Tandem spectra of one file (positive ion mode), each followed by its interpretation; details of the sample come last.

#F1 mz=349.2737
69.070  3 (C5H9+)
71.086  4 (C5H11+)
81.070  4 (C6H9+)
89.060  3
93.070  3
95.086  4 (C7H11+)
99.080  2
107.085  3
109.065  4 (C7H9O+)
109.101  2
121.101  3
123.080  23 (C8H11O+)
179.143  73 (C12H19O+)
180.147  3
293.211  15 (C18H29O3+ (C4H8 lost))
331.263  5 (C22H35O2+ (H2O lost))
349.274  100 (C22H37O3+ precursor)
Which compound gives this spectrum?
Tentatively 12,15-Epoxy-13,14-dimethyleicosa-10,12,14-trienoic acid, CCCCCc1oc(C=CCCCCCCCCC(=O)O)c(C)c1C or a related isomer (C22H36O3, [M+H]+). tR 2.4 min.
Ranked candidates for C22H36O3 [M+H]+: 0.54 12,15-Epoxy-13,14-dimethyleicosa-10,12,14-trienoic acid, CCCCCc1oc(C=CCCCCCCCCC(=O)O)c(C)c1C; 0.46 something else

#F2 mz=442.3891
57.070  8 (C4H9+)
73.029  61 (C3H5O2+)
74.915  2
80.948  17
82.945  4
89.060  18
102.940  2
133.086  11
184.207  8 (C12H26N+)
242.298  2
256.227  20 (C15H30NO2+)
302.233  7 (C16H32NO4+)
370.367  16 (C23H48NO2+ (C3H4O2 lost))
442.389  100 (C26H52NO4+ precursor)
What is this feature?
Tentative composition C26H52NO4+. This scan alone may not settle the call. tR 2.4 min.

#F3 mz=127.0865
58.066  8 (C3H8N+ (C3H3NO lost))
59.061  68 (C2H7N2+ (C4H4O lost))
68.050  14 (C4H6N+ (C2H5NO lost))
69.034  26 (C4H5O+ (C2H6N2 lost))
69.070  7 (C5H9+ (CH2N2O lost))
81.034  35 (C5H5O+ (CH6N2 lost))
82.065  47 (C5H8N+ (CH3NO lost))
84.044  12 (C4H6NO+ (C2H5N lost))
85.040  45 (C3H5N2O+ (C3H6 lost))
85.076  43 (C4H9N2+ (C2H2O lost))
86.060  16 (C4H8NO+ (C2H3N lost))
86.097  11
99.092  13 (C5H11N2+ (CO lost))
100.076  16 (C5H10NO+ (HCN lost))
109.028  100
110.024  9
110.060  10 (C6H8NO+ (NH3 lost))
127.087  85 (C6H11N2O+ precursor)
Best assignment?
Ion C6H11N2O+, likely [M+H]+ of C6H10N2O; structure open. tR 2.4 min.
Ranked candidates for C6H10N2O [M+H]+: 0.32 2,4-dimethyl-4,5-dihydro-1H-pyrimidin-6-one, CC1=NC(C)CC(=O)N1; 0.12 2,5-dimethyl-4,5-dihydro-1H-pyrimidin-6-one, CC1=NCC(C)C(=O)N1; 0.05 2-methyl-1,4,5,6-tetrahydro-1,3-diazepin-7-one, CC1=NCCCC(=O)N1; 0.51 something else

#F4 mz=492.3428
57.070  5 (C4H9+)
59.050  4 (C3H7O+)
69.070  5 (C5H9+)
71.086  6 (C5H11+)
80.948  7
84.081  11 (C5H10N+)
89.060  14
95.086  6 (C7H11+)
97.101  4 (C7H13+)
98.984  6 (H4O4P+)
133.086  7
155.011  12 (C3H8O5P+)
320.331  100 (C22H42N+)
321.335  5
338.341  54 (C22H44NO+)
418.307  4
474.334  21 (C25H49NO5P+ (H2O lost))
492.345  35 (C25H51NO6P+ precursor)
Annotation?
Probably LPE O-20:2, C25H50NO6P, as [M+H]+. tR 2.4 min.

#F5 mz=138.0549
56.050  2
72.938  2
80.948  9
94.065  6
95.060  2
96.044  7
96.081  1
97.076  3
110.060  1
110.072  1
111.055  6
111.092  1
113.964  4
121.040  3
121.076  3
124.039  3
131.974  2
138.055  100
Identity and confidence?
The ion is C7H8NO2+. tR 2.5 min.

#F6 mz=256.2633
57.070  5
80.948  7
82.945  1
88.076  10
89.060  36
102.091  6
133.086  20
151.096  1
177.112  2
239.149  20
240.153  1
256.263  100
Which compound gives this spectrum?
The ion is C16H34NO+. tR 2.6 min.

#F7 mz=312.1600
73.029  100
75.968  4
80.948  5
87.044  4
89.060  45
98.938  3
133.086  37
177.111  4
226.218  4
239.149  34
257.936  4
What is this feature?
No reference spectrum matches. No formula scored well. Small ions: 133.086 C6H13O3+, 89.060 C4H9O2+, 73.029 C3H5O2+. Often a marker: 133.086 (polyethylene glycol unit), 89.060 (polyethylene glycol unit); isomers are possible. tR 2.7 min.

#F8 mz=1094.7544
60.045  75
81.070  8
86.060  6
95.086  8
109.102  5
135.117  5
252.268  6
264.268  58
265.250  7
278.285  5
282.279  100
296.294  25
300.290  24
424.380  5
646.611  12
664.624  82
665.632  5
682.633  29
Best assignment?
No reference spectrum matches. No formula scored well. Small ions: 109.102 C8H13+, 95.086 C7H11+, 86.060 C4H8NO+, 81.070 C6H9+, 60.045 C2H6NO+. tR 2.7 min.

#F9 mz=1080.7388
60.045  100 (C2H6NO+)
69.070  9 (C5H9+)
81.070  7 (C6H9+)
86.060  12 (C4H8NO+)
95.085  20 (C7H11+)
109.101  8 (C8H13+)
252.268  8 (C17H34N+)
264.268  31 (C18H34N+)
278.283  36 (C19H36N+)
282.279  59 (C18H36NO+)
296.294  66 (C19H38NO+)
300.290  27 (C18H38NO2+)
314.304  20 (C19H40NO2+)
614.587  7 (C41H76NO2+)
632.595  9 (C41H78NO3+)
650.607  87 (C41H80NO4+)
651.613  8
668.617  40 (C41H82NO5+)
Annotation?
Ion C56H106NO18+, likely [M+H]+ of C56H105NO18; structure open. tR 2.7 min.
Ranked candidates for C56H105NO18 [M+H]+: 0.18 CCCCCCCCCCCCCC=CC(O)C(COC1OC(CO)C(OC2OC(CO)C(OC3OC(CO)C(O)C(O)C3O)C(O)C2O)C(O)C1O)NC(=O)CCCCCCCCCCCCCCCCCCC; 0.05 iGb3Cer d18:1/20:0, CCCCCCCCCCCCCC=CC(O)C(COC1OC(CO)C(OC2OC(CO)C(O)C(OC3OC(CO)C(O)C(O)C3O)C2O)C(O)C1O)NC(=O)CCCCCCCCCCCCCCCCCCC; 0.77 something else

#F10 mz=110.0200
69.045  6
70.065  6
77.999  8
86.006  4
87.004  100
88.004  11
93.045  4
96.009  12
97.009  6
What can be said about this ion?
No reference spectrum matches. No formula scored well. tR 2.8 min.

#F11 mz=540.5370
60.045  100 (C2H6NO+)
64.978  7
80.948  24
82.945  5
90.977  6
91.054  4 (C7H7+)
201.783  5
216.886  5
270.280  8 (C17H36NO+)
274.253  22 (C19H32N+)
282.277  28
284.294  25 (C18H38NO+)
296.294  8 (C19H38NO+)
300.289  27 (C18H38NO2+)
314.305  8 (C19H40NO2+)
454.446  5
474.483  5
540.534  25 (C34H70NO3+ precursor)
What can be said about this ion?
Tentative composition C34H70NO3+. tR 2.9 min.

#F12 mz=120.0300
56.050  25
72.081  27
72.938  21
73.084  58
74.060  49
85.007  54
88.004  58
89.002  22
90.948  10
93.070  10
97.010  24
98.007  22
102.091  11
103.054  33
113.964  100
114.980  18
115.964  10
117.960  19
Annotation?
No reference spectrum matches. No formula scored well. Precursor loses CH4O to 88.004. tR 3.0 min.

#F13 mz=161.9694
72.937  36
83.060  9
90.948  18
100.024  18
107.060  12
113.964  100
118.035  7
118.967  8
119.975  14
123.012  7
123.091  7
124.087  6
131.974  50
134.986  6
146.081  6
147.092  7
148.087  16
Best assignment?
Likely inorganic or metal-containing ion. tR 3.0 min.

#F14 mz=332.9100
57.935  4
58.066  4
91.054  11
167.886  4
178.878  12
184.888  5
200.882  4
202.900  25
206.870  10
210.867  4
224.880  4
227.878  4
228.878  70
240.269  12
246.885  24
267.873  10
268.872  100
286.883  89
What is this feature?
Likely inorganic or metal-containing ion. tR 3.0 min.

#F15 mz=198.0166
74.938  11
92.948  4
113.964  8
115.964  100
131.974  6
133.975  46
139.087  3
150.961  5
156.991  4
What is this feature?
Likely inorganic or metal-containing ion. tR 3.0 min.

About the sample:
Acquired on: Q Exactive
Method: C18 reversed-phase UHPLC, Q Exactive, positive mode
Run type: blank
Project: EMP 500 Metabolomics
Keywords: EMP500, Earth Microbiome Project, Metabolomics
